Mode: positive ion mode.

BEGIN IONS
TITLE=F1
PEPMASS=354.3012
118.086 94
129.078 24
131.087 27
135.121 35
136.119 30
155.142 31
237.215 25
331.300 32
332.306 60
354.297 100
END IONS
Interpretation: Tentative composition C21H40NO3+. Much of the strong signal is not assigned to this ion. Observed at 7.0 min.

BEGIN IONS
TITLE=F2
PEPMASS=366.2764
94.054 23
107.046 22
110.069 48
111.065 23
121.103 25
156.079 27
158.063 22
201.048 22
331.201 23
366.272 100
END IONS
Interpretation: Tentative composition C20H36N3O3+. A better scan would help confirm this. Observed at 4.9 min.

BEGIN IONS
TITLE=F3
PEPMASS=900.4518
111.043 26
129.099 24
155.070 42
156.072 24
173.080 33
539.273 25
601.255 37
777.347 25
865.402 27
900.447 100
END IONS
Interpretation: Tentative composition C40H70NO21+. A better scan would help confirm this. (p = 0.76). Observed at 4.6 min.
Fragment ions: 900.447 precursor | 865.402 C40H65O20+ loss of H2O + NH3 | 601.255 C21H45O19+ | 173.080 C8H13O4+ | 155.070 C8H11O3+ | 111.043 C6H7O2+

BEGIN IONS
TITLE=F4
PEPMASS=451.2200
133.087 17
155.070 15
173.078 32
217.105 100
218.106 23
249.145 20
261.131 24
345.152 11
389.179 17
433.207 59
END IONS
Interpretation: Likely formula C20H34O11 ([M+H]+, ion C20H35O11+). A better scan would help confirm this. (p = 0.79). Observed at 3.5 min.
Possible structures for C20H34O11 [M+H]+ (probability): O=C(O)CCCCC(=O)OCCOCCOC(=O)CCCCC(=O)OCCOCCO (in silico): 0.06 | O=C(CCCCC(=O)OCCOCCOC(=O)CCCCC(=O)OCCO)OCCO (in silico): 0.04 | not listed: 0.90
Fragment ions: 433.207 C20H33O10+ loss of H2O | 389.179 C18H29O9+ loss of C2H6O2 | 345.152 C16H25O8+ loss of C4H10O3 | 261.131 C12H21O6+ loss of C8H14O5 | 217.105 C10H17O5+ | 173.078 C8H13O4+ | 155.070 C8H11O3+

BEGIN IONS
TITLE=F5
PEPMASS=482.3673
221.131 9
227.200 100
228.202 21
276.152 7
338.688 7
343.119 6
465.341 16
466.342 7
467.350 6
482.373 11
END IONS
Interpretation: [M+NH4]+ of C24H48O8; probably CCCCCCCCCCCC(=O)OCCOCCOCCOCCOCCOCCO or a near isomer. (p = 0.71). Observed at 6.3 min.
Possible structures for C24H48O8 [M+NH4]+ (probability): CCCCCCCCCCCC(=O)OCCOCCOCCOCCOCCOCCO: 0.71 | not listed: 0.29
Fragment ions: 465.341 C24H49O8+ loss of NH3 | 227.200 C14H27O2+ | 221.131 C17H17+

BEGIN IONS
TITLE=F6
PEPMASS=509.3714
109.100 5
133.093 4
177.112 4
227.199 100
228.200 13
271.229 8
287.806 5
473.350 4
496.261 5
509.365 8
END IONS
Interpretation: Tentative composition C26H53O9+. (p = 0.62). Observed at 6.3 min.
Possible structures for C26H52O9 [M+H]+ (probability): CCCCCCCCCCCC(=O)OCCOCCOCCOCCOCCOCCOCCO: 0.38 | not listed: 0.62
Fragment ions: 509.365 precursor | 227.199 C14H27O2+ | 177.112 C8H17O4+ | 109.100 C8H13+

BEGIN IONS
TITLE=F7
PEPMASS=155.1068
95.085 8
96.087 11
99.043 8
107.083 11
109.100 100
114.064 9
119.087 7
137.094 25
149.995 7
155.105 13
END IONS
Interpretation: Likely formula C9H14O2 ([M+H]+, ion C9H15O2+). A better scan would help confirm this. (p = 0.84). Observed at 4.2 min.
Possible structures for C9H14O2 [M+H]+ (probability): 4-methyl-2-propan-2-yl-2,3-dihydropyran-6-one, CC1=CC(=O)OC(C(C)C)C1: 0.30 | 2-nonen-4-olide, CCCCCC1C=CC(=O)O1: 0.13 | 2-butan-2-yl-2,3-dihydropyran-6-one, CCC(C)C1CC=CC(=O)O1: 0.03 | 2-butyl-3-methyl-2H-furan-5-one, CCCCC1OC(=O)C=C1C: 0.03 | 2-(3-methylcyclohexen-1-yl)acetic acid, CC1C=C(CC(=O)O)CCC1: 0.03 | not listed: 0.48
Fragment ions: 155.105 precursor | 137.094 C9H13O+ loss of H2O | 119.087 C9H11+ loss of 2 H2O | 109.100 C8H13+ loss of CH2O2 | 107.083 C8H11+ loss of CH4O2 | 99.043 C5H7O2+ loss of C4H8 | 95.085 C7H11+ loss of C2H4O2

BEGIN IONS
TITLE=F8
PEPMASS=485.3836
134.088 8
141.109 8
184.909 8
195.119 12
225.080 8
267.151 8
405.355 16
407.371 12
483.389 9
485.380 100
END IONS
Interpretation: Tentative composition C26H54NaO6+. Another ion of the same compound would help confirm this. Observed at 8.0 min.

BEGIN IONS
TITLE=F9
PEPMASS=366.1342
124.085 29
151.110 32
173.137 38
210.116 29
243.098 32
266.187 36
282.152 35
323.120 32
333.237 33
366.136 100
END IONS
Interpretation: Tentative composition C19H21NNaO5+. Another ion of the same compound would help confirm this. Observed at 4.8 min.

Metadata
Organism or sample type: Homo sapiens
Mass spectrometer: maXis
Sample metadata: material: skin swab
Study: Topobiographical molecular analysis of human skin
